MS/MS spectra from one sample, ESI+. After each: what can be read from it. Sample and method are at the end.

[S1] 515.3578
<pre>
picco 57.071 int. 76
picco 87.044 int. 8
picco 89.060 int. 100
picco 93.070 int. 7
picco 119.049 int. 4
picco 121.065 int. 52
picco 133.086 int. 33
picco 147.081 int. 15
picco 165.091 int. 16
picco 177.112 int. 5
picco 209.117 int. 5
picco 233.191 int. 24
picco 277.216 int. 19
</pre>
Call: Main product ions: 121.065 C8H9O+, 57.071 C4H9+. [M+H]+ of C28H50O8, probably CC(C)(C)CC(C)(C)c1ccc(OCCOCCOCCOCCOCCOCCOCCO)cc1. Likely class: Benzene and substituted derivatives. Estimated probability 0.72. Observed at 10.0 min.
Structure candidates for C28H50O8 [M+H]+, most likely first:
CC(C)(C)CC(C)(C)c1ccc(OCCOCCOCCOCCOCCOCCOCCO)cc1 (72%)
not listed (28%)

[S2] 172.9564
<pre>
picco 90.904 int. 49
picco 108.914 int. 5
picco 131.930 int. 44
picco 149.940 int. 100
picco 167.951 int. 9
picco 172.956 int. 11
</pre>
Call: Likely inorganic or metal-containing ion. Estimated probability 0.80. Observed at 10.0 min.

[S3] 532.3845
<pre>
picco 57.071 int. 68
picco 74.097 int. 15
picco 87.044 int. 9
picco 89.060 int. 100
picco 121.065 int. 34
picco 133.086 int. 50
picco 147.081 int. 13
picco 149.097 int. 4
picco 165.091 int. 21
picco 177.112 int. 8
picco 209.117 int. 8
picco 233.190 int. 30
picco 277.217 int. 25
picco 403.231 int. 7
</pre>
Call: Fragment formulas: 233.190 C16H25O+, 121.065 C8H9O+, 57.071 C4H9+. [M+NH4]+ of C28H50O8, probably CC(C)(C)CC(C)(C)c1ccc(OCCOCCOCCOCCOCCOCCOCCO)cc1. Likely class: Benzene and substituted derivatives. Estimated probability 0.78. Observed at 10.0 min.
Structure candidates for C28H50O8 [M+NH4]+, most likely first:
CC(C)(C)CC(C)(C)c1ccc(OCCOCCOCCOCCOCCOCCOCCO)cc1 (78%)
not listed (22%)

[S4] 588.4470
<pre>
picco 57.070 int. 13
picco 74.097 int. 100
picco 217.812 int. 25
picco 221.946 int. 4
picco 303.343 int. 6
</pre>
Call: By mass alone: 74.097 C4H12N+, 57.070 C4H9+. Formula candidates: C32H62NO8+ (50% of fragment height). Observed at 10.0 min.

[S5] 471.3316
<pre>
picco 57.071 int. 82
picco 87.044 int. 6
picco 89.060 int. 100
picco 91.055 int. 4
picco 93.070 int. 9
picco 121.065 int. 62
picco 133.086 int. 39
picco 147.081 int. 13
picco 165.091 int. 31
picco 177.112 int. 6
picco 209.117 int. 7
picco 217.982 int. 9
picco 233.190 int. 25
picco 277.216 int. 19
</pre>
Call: Fragments: 277.216 C18H29O2+, 233.190 C16H25O+, 165.091 C10H13O2+, 147.081 C10H11O+, 121.065 C8H9O+, 57.071 C4H9+. [M+H]+ of C26H46O7, probably CC(C)(C)CC(C)(C)c1ccc(OCCOCCOCCOCCOCCOCCO)cc1. Likely class: Benzene and substituted derivatives. Estimated probability 0.77. Observed at 10.0 min.
Structure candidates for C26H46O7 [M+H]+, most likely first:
CC(C)(C)CC(C)(C)c1ccc(OCCOCCOCCOCCOCCOCCO)cc1 (77%)
not listed (23%)

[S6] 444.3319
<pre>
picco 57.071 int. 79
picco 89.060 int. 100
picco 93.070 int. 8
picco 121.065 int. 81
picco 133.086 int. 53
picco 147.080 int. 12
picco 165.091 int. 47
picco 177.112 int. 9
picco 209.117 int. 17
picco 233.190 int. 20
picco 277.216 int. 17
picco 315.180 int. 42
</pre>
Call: Fragment formulas: 165.091 C10H13O2+, 121.065 C8H9O+, 57.071 C4H9+. [M+NH4]+ of C24H42O6, probably CC(C)(C)CC(C)(C)c1ccc(OCCOCCOCCOCCOCCO)cc1. Likely class: Benzene and substituted derivatives. Estimated probability 0.77. Observed at 10.0 min.
Structure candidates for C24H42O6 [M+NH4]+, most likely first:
CC(C)(C)CC(C)(C)c1ccc(OCCOCCOCCOCCOCCO)cc1 (77%)
not listed (23%)

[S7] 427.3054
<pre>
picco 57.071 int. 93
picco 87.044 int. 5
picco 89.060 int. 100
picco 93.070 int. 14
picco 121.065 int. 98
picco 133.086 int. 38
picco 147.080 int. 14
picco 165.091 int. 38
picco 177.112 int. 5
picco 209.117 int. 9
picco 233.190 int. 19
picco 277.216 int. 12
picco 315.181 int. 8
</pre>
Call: Tentatively CC(C)(C)CC(C)(C)c1ccc(OCCOCCOCCOCCOCCO)cc1 (C24H42O6, [M+H]+). Likely class: Benzene and substituted derivatives. Estimated probability 0.69. Observed at 10.0 min.
Structure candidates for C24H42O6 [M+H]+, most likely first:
CC(C)(C)CC(C)(C)c1ccc(OCCOCCOCCOCCOCCO)cc1 (69%)
not listed (31%)

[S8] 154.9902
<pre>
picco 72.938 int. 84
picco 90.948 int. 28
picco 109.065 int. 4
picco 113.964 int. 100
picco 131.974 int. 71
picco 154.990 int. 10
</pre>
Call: Likely inorganic or metal-containing ion. Estimated probability 0.80. Observed at 10.0 min.

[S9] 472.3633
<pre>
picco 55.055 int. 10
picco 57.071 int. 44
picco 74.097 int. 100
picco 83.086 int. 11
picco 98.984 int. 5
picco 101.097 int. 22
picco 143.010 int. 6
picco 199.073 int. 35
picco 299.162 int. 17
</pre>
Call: By mass alone: 101.097 C6H13O+, 83.086 C6H11+, 74.097 C4H12N+. Observed at 10.0 min.

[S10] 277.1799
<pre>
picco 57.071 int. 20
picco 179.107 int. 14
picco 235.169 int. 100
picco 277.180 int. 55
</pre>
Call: Losses from the precursor: C2H2O to 235.169. Assigned ions: 235.169 C15H23O2+, 179.107 C11H15O2+, 57.071 C4H9+. [M+H]+ of C17H24O3; a weak lead is (2,6-ditert-butyl-4-formylphenyl) acetate, CC(=O)Oc1c(C(C)(C)C)cc(C=O)cc1C(C)(C)C or something close to it. Estimated probability 0.50. Observed at 10.1 min.
Structure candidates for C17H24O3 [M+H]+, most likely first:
(2,6-ditert-butyl-4-formylphenyl) acetate, CC(=O)Oc1c(C(C)(C)C)cc(C=O)cc1C(C)(C)C (38%)
(2,4-ditert-butyl-6-formylphenyl) acetate, CC(=O)Oc1c(C=O)cc(C(C)(C)C)cc1C(C)(C)C (5%)
(3,6-ditert-butyl-2-formylphenyl) acetate, CC(=O)Oc1c(C(C)(C)C)ccc(C(C)(C)C)c1C=O (3%)
CC(=O)OC=C1C=C(C(C)(C)C)C(=O)C(C(C)(C)C)=C1 (3%)
not listed (51%)

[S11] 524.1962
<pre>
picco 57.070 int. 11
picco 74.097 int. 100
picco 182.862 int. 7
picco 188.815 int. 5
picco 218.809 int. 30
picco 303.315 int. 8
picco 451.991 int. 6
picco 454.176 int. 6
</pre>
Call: By mass alone: 74.097 C4H12N+, 57.070 C4H9+. Observed at 10.1 min.

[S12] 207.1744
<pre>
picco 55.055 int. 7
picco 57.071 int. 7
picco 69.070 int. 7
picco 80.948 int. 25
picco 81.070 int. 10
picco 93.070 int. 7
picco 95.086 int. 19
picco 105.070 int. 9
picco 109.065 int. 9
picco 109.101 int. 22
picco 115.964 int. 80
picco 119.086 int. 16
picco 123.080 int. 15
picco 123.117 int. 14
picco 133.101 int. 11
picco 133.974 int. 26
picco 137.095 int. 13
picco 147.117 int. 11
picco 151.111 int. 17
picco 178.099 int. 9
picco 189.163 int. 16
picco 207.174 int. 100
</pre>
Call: Losses from the precursor: H2O to 189.163, C4H8 to 151.111. Ion C14H23O+, likely [M+H]+ of C14H22O; structure open. Estimated probability 0.73. Observed at 10.1 min.

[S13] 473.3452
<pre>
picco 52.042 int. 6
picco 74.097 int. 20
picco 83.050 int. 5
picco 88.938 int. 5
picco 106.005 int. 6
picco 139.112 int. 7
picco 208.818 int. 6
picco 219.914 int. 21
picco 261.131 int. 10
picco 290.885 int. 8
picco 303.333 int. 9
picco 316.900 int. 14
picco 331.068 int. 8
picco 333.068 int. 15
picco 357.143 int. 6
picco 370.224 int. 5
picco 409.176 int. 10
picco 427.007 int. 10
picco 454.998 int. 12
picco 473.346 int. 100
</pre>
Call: Tentative composition C24H50NaO7+. This ion alone may not settle the call. Observed at 10.1 min.

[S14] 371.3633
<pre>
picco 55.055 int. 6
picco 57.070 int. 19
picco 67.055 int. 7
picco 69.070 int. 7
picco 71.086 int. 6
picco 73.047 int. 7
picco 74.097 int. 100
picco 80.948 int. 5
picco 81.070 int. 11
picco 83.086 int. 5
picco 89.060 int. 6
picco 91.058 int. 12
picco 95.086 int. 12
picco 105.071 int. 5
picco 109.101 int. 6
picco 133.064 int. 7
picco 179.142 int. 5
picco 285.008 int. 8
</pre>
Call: Fragment formulas: 95.086 C7H11+, 74.097 C4H12N+, 57.070 C4H9+. Tentative composition C22H47N2O2+. Estimated probability 0.86. Observed at 10.1 min.

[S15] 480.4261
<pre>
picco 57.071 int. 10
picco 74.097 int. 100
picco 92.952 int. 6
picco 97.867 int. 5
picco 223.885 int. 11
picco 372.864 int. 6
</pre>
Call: Tentative composition C26H58NO6+. This scan alone may not settle the call. Estimated probability 0.85. Observed at 10.1 min.

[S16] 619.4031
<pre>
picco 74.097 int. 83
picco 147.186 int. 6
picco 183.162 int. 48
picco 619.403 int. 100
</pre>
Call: The ion is C30H60NaO11+. This ion alone may not settle the call. Much of the strong signal is not assigned to this ion. Observed at 10.2 min.

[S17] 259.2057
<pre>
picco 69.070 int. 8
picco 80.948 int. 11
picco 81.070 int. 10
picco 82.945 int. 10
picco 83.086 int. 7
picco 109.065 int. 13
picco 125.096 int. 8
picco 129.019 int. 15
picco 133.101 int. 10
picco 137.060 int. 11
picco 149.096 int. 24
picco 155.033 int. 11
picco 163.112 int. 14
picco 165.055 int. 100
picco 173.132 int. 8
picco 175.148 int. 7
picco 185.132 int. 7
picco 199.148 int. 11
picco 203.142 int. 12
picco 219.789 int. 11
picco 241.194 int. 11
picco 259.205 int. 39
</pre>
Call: Tentative composition C18H27O+. Much of the strong signal is not assigned to this ion. Observed at 10.2 min.

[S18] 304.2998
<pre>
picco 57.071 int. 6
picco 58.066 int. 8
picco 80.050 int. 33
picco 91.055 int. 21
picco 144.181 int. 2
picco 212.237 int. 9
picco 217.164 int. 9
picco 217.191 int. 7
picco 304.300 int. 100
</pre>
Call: [M]+ of C21H38N; a weak lead is Benzododecinium, CCCCCCCCCCCC[N+](C)(C)Cc1ccccc1 or something close to it. Estimated probability 0.69. Observed at 10.2 min.
Structure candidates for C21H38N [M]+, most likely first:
Benzododecinium, CCCCCCCCCCCC[N+](C)(C)Cc1ccccc1 (69%)
Cetylpyridinium, CCCCCCCCCCCCCCCC[n+]1ccccc1 (6%)
not listed (25%)

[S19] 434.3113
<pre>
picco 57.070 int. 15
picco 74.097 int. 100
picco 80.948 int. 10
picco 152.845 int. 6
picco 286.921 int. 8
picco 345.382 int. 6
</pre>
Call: Ion C22H44NO7+, likely [M+H]+ of C22H43NO7; structure open. Estimated probability 0.82. Observed at 10.2 min.
Structure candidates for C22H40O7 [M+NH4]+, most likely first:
Agaric Acid, CCCCCCCCCCCCCCCCC(C(=O)O)C(O)(CC(=O)O)C(=O)O (13%)
not listed (87%)

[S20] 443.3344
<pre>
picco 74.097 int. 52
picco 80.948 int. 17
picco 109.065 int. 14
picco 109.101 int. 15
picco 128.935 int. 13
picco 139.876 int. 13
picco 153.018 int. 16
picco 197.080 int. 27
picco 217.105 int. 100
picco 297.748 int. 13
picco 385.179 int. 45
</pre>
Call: By mass alone: 109.065 C7H9O+, 74.097 C4H12N+. Observed at 10.3 min.

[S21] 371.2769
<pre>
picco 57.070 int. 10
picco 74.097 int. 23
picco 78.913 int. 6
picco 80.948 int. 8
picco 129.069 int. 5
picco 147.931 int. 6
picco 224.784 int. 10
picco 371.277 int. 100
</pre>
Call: The ion is C19H40NaO5+. This ion alone may not settle the call. Observed at 10.3 min.

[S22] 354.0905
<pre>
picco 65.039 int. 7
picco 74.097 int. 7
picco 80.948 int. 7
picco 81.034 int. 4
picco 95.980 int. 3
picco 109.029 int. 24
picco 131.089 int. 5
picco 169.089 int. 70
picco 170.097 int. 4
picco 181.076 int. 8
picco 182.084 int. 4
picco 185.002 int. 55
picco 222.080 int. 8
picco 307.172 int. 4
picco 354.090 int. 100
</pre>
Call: [M+H]+ of C18H15N3O3S; a weak lead is 3-[(4-anilinophenyl)diazenyl]benzene-1-sulfonic acid, O=S(=O)(O)c1cccc(N=Nc2ccc(Nc3ccccc3)cc2)c1 or something close to it. Estimated probability 0.50. Observed at 10.3 min.
Structure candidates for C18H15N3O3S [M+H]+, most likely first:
3-[(4-anilinophenyl)diazenyl]benzene-1-sulfonic acid, O=S(=O)(O)c1cccc(N=Nc2ccc(Nc3ccccc3)cc2)c1 (34%)
4-[(4-anilinophenyl)diazenyl]benzenesulfonic acid, O=S(=O)(O)c1ccc(N=Nc2ccc(Nc3ccccc3)cc2)cc1 (34%)
not listed (32%)

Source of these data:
Source given for the study: environmental samples
Mass spectrometer: Q Exactive
Preparation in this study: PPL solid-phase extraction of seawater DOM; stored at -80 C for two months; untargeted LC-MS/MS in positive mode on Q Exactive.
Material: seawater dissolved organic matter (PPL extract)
Method: LC-MS/MS positive mode, Q Exactive
Setting: CTD cast seawater
Project: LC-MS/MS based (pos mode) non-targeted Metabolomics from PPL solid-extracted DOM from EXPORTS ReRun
